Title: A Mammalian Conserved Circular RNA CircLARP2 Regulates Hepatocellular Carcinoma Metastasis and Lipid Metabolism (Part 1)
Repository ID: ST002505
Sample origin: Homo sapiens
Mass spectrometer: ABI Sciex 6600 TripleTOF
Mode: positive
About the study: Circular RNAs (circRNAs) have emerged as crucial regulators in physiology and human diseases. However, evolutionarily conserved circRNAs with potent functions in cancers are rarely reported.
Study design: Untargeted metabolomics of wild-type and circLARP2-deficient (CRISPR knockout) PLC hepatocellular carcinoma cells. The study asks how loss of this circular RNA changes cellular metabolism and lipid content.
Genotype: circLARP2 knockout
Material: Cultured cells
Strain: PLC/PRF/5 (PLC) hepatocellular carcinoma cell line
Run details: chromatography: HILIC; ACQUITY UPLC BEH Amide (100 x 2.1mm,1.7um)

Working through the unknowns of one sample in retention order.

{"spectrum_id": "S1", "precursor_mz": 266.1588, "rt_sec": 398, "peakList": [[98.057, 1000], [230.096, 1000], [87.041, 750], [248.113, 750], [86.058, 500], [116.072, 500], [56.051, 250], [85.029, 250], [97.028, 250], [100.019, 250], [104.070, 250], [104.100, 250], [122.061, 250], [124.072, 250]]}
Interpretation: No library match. Formula: undetermined. Fragments with one fitting formula: 122.061 C7H8NO+, 104.070 C4H10NO2+. The spectrum may be mixed.

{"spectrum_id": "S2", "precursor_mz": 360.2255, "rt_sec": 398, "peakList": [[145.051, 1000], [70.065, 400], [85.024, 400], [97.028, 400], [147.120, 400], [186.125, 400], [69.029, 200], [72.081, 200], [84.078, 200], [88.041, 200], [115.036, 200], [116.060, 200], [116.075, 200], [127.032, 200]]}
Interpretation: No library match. Formula: undetermined. Fragments with one fitting formula: 72.081 C4H10N+, 70.065 C4H8N+. Possible markers: 70.065 (proline immonium). The spectrum may be mixed.

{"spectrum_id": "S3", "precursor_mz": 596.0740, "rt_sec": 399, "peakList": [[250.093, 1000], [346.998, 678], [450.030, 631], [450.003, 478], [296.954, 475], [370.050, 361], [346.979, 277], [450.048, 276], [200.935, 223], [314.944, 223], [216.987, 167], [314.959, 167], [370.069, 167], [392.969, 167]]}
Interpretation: Tentatively COC1OC(COP(=O)(O)OP(=O)(O)OCC2OC(n3cnc4c(N)ncnc43)C(O)C2O)C(O)C1O or a related isomer (C16H25N5O14P2, [M+Na]+). Another ion of the same compound would help confirm this.

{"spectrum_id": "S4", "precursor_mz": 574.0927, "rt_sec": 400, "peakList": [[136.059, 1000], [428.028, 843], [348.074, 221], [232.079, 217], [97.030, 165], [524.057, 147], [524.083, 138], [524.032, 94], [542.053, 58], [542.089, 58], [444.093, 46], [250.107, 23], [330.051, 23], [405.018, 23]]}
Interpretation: Ion C16H26N5O14P2+, likely [M+H]+ of C16H25N5O14P2; structure open.
Peak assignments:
524.057 = C15H20N5O12P2+
Structure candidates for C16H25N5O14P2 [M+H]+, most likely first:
CC1OC(OP(=O)(O)OP(=O)(O)OCC2OC(n3cnc4c(N)ncnc43)C(O)C2O)C(O)C(O)C1O (0.27)
CC(OP(=O)(OCC1OC(n2cnc3c(N)ncnc32)C(O)C1O)OP(=O)(O)O)C(O)C(O)C(O)C=O (0.05)
other (0.68)

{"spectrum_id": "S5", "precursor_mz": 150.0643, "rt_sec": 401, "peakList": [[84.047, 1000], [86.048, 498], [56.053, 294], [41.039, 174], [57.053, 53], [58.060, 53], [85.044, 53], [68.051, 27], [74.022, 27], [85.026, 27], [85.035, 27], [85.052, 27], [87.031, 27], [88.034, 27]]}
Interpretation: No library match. Formula: undetermined. Neutral losses: CH2O2 + H2O to 86.048. Fragments with one fitting formula: 41.039 C3H5+.

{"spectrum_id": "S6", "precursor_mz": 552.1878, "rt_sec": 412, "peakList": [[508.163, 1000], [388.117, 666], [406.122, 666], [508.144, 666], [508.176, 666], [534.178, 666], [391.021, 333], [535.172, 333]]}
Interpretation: Tentatively Glycan H-Trisaccharide, CC(=O)NC1C(O)OC(CO)C(OC2OC(CO)C(O)C(O)C2OC2OC(C)C(O)C(O)C2O)C1O or a related isomer (C20H35NO15, [M+Na]+).
Peak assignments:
534.178 = C20H33NNaO14+
Structure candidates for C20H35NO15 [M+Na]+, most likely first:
Glycan H-Trisaccharide, CC(=O)NC1C(O)OC(CO)C(OC2OC(CO)C(O)C(O)C2OC2OC(C)C(O)C(O)C2O)C1O (0.51)
other (0.49)

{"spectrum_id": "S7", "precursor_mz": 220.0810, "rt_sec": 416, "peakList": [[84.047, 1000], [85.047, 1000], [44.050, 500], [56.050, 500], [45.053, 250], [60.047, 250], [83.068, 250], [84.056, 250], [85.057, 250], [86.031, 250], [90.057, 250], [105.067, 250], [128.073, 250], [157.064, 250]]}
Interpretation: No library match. Formula: undetermined. Neutral losses: C6H8O6 to 44.050. Fragments with one fitting formula: 56.050 C3H6N+, 44.050 C2H6N+. The spectrum may be mixed.

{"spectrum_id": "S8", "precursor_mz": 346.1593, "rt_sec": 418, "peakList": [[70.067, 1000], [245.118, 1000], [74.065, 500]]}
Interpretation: Tentative composition C14H24N3O7+. Much of the strong signal is not assigned to this ion.

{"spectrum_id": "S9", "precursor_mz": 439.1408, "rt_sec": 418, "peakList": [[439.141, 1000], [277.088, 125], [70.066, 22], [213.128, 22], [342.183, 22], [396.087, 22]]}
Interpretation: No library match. Formula: undetermined. Neutral losses: C6H10O5 to 277.088. Fragments with one fitting formula: 70.066 C4H8N+. Possible markers: 70.066 (proline immonium).

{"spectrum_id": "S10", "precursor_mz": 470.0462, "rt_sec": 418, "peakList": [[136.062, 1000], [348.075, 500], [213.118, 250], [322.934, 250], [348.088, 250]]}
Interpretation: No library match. Formula: undetermined. The spectrum may be mixed.

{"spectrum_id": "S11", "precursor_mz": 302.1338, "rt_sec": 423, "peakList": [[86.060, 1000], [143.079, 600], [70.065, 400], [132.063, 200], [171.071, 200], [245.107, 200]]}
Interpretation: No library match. Formula: undetermined. Fragments with one fitting formula: 86.060 C4H8NO+, 70.065 C4H8N+. Possible markers: 70.065 (proline immonium).

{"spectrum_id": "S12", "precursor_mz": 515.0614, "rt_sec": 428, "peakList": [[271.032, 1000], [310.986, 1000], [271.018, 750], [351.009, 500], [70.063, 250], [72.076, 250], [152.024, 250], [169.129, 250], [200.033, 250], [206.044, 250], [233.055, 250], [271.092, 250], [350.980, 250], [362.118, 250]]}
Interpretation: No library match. Ranked ion formulas (unconfirmed): C15H19N2O18+ (score 0.12, explains 74%). The spectrum may be mixed.

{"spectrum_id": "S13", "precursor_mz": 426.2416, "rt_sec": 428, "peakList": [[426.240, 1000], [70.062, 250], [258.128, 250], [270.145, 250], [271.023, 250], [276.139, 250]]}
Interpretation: Tentative composition C29H32NO2+.

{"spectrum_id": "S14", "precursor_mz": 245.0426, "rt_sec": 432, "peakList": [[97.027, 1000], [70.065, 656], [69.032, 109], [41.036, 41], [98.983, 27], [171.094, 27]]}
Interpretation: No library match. Ranked ion formulas (unconfirmed): C8H10ClN4O3+ (score 0.32, explains 79%). Fragments with one fitting formula: 70.065 C4H8N+. Possible markers: 70.065 (proline immonium).

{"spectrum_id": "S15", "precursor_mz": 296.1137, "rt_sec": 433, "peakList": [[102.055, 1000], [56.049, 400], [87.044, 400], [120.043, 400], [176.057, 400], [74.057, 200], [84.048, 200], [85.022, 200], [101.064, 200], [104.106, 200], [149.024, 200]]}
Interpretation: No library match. Formula: undetermined. Fragments with one fitting formula: 104.106 C5H14NO+, 102.055 C4H8NO2+, 87.044 C4H7O2+, 56.049 C3H6N+. Possible markers: 104.106 (choline). The spectrum may be mixed.

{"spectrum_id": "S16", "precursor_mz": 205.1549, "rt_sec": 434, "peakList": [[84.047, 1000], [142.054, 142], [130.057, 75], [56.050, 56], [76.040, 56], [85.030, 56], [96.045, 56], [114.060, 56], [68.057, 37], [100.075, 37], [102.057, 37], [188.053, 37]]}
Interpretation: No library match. Formula: undetermined. Fragments with one fitting formula: 76.040 C2H6NO2+, 56.050 C3H6N+. The spectrum may be mixed.

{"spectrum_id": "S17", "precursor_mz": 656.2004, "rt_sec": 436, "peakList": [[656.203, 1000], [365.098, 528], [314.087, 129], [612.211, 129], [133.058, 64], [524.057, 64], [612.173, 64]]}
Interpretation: Composition C23H39NNaO19+; not identified further.

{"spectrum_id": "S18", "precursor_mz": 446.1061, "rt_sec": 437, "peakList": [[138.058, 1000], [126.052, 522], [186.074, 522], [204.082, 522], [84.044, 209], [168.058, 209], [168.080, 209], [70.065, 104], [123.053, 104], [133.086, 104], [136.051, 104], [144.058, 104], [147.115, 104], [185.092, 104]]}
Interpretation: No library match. Formula: undetermined. Fragments with one fitting formula: 84.044 C4H6NO+, 70.065 C4H8N+. Possible markers: 84.044 (glutamate or glutamine fragment).

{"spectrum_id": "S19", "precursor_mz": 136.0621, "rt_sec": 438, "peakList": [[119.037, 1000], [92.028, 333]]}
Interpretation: Composition C5H6N5+; not identified further. This scan alone may not settle the call.

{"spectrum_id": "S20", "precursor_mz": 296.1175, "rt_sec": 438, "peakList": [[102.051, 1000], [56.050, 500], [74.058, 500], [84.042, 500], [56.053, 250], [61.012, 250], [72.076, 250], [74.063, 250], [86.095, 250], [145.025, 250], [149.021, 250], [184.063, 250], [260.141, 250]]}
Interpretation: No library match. Formula: undetermined. Neutral losses: HCl to 260.141. Fragments with one fitting formula: 56.050 C3H6N+.

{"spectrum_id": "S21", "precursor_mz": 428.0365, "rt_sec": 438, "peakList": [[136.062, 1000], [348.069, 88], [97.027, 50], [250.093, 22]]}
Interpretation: Likely Adenosine 5'-diphosphate, Nc1ncnc2c1ncn2C1OC(COP(=O)(O)OP(=O)(O)O)C(O)C1O or a close isomer (C10H15N5O10P2, [M+H]+).
Peak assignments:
348.069 = C10H15N5O7P+
Structure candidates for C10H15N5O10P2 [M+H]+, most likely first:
Adenosine 5'-diphosphate, Nc1ncnc2c1ncn2C1OC(COP(=O)(O)OP(=O)(O)O)C(O)C1O (0.35)
Adenosine 3',5'-diphosphate, Nc1ncnc2c1ncn2C1OC(COP(=O)(O)O)C(OP(=O)(O)O)C1O (0.05)
other (0.60)

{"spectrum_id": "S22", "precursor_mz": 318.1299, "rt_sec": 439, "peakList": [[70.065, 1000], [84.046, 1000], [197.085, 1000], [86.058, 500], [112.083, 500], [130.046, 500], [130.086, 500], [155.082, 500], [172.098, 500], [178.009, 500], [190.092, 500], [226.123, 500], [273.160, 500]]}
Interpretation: Tentative composition C12H20N3O7+. Another ion of the same compound would help confirm this. The spectrum may be mixed.

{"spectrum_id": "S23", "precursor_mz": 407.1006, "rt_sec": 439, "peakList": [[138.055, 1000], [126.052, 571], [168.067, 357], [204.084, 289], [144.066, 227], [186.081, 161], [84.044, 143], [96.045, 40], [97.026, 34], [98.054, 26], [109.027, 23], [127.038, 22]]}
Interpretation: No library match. Formula: undetermined. Fragments with one fitting formula: 144.066 C6H10NO3+, 84.044 C4H6NO+. The spectrum may be mixed.

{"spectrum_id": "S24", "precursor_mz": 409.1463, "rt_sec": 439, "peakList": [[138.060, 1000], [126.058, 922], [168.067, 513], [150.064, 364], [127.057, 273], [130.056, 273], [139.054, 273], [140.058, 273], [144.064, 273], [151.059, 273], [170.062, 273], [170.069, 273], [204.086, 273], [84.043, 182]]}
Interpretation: Ion C15H26N3O8S+, likely [M+H]+ of C15H25N3O8S; structure open. What was isolated is the M+1 isotope of that ion.

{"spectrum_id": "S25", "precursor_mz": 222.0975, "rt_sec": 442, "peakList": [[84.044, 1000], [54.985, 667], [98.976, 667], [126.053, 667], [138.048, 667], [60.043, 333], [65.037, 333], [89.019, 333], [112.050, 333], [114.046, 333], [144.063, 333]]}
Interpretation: Tentative composition C8H16NO6+. Much of the strong signal is not assigned to this ion.

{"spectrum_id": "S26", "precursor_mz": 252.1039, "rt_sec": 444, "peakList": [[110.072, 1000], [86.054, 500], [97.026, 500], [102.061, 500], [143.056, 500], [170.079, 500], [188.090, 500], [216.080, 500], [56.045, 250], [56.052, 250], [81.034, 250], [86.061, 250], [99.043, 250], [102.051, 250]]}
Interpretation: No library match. Formula: undetermined. Fragments with one fitting formula: 86.061 C4H8NO+, 81.034 C5H5O+.

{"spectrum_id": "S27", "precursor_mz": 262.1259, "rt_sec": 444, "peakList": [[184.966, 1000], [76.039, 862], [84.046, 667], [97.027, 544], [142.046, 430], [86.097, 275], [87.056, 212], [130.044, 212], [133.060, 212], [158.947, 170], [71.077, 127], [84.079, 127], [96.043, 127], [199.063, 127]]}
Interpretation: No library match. Formula: undetermined. Fragments with one fitting formula: 87.056 C3H7N2O+, 86.097 C5H12N+, 76.039 C2H6NO2+. Possible markers: 86.097 (leucine or isoleucine immonium).

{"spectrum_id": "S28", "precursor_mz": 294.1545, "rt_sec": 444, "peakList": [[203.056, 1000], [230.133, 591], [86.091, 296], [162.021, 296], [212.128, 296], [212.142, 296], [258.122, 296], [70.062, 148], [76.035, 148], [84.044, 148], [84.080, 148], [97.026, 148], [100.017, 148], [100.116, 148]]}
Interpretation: Tentative composition C12H24NO7+. This spectrum alone may not be enough to confirm it. Much of the strong signal is not assigned to this ion.

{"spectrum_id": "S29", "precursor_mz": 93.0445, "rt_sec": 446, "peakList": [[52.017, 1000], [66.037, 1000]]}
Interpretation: Tentative composition C5H5N2+. Another ion of the same compound would help confirm this.
Peak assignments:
52.017 = C3H2N+
